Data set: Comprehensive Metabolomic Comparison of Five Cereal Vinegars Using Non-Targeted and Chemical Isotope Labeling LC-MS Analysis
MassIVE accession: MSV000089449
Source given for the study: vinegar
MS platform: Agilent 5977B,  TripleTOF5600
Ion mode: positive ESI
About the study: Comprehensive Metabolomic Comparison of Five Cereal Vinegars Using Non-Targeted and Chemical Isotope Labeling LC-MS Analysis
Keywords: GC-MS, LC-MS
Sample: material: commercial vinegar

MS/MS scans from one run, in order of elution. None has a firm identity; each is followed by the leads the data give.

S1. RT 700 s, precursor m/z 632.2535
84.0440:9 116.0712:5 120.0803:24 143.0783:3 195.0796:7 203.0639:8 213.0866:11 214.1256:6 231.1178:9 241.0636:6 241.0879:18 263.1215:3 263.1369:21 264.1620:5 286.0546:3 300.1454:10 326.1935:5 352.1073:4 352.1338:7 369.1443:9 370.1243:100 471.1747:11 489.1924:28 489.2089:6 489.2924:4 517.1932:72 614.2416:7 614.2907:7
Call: Best ion formula, uncertain: C28H43N5NaO6S2+. Estimated probability 0.55.
Peak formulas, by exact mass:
84.0440 = C4H6NO+
116.0712 = C5H10NO2+
120.0803 = C8H10N+
614.2416 = C28H41N5NaO5S2+ (H2O lost)

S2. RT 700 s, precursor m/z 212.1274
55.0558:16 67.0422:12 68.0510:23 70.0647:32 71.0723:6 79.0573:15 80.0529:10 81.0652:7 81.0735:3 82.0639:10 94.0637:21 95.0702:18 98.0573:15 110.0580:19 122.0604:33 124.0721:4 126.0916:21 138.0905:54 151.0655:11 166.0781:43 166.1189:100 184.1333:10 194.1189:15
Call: Composition C11H18NO3+; not identified further.

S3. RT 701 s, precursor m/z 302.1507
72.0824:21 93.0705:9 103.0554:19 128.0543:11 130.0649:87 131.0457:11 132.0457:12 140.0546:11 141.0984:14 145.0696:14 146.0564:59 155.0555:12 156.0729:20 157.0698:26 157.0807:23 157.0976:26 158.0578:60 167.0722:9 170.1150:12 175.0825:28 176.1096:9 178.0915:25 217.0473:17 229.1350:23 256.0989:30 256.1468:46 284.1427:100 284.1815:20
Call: Best ion formula, uncertain: C16H20N3O3+.

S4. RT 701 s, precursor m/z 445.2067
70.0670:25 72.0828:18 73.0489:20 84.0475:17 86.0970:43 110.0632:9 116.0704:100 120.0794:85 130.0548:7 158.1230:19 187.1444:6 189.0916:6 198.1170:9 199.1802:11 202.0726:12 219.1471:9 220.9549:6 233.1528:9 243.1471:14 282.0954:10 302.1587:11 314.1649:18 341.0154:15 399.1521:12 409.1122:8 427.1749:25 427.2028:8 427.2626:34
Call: By mass alone: 116.0704 C5H10NO2+, 86.0970 C5H12N+. Often a marker: 86.0970 (leucine or isoleucine immonium); isomers are possible.

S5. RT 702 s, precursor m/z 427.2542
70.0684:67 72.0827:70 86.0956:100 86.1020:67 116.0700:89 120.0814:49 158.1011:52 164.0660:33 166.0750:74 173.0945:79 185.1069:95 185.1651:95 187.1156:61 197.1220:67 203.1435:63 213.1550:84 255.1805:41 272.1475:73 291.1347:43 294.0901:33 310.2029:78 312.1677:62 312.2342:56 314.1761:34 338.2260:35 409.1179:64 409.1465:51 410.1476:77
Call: By mass alone: 120.0814 C8H10N+, 116.0700 C5H10NO2+, 86.0956 C5H12N+. Often a marker: 120.0814 (phenylalanine immonium), 86.0956 (leucine or isoleucine immonium); isomers are possible.

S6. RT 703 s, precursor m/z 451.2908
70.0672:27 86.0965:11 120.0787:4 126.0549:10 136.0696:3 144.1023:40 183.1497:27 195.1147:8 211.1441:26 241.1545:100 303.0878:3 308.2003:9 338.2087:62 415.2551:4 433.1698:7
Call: By mass alone: 86.0965 C5H12N+. Formula candidates: C23H39N4O5+ 0.10.

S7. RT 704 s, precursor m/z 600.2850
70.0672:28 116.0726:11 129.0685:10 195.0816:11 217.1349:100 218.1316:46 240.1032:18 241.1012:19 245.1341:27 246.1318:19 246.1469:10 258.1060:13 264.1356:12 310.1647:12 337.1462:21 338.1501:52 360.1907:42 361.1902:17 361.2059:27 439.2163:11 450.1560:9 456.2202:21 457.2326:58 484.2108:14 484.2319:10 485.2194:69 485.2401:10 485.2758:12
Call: C29H39N6O8+; most likely C29H38N6O8 as [M+H]+. No structure assigned. Class: Polypeptides. What was isolated is the M+1 isotope of that ion. Estimated probability 0.86.

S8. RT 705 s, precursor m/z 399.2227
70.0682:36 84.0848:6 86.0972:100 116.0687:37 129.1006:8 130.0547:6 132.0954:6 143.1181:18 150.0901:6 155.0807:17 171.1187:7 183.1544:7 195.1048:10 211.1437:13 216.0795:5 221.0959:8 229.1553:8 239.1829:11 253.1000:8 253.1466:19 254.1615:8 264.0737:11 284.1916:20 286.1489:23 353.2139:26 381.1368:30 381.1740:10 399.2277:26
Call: Best ion formula, uncertain: C18H31N4O6+. This spectrum alone may not be enough to confirm it. Estimated probability 0.53.
Peak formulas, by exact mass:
86.0972 = C5H12N+
143.1181 = C7H15N2O+
211.1437 = C11H19N2O2+
221.0959 = C16H13O+
229.1553 = C11H21N2O3+
254.1615 = C10H24NO6+
399.2277 = precursor
